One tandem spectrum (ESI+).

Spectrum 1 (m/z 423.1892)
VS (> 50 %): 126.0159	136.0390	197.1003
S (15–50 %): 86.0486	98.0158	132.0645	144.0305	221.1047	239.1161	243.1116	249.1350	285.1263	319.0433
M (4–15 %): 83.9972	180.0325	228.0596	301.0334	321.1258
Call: By mass alone: 132.0645 C5H10NO3+. Observed at 2.1 min.

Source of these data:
MS platform: impact HD
Study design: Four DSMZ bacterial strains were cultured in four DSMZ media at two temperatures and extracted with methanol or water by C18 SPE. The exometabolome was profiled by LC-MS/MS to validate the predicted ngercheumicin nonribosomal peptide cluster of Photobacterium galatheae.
Setting: growth temperature 30 C
Extract: water
Run type: medium control
Medium: DSMZ medium 830
Project: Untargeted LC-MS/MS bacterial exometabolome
Tags: Natural products
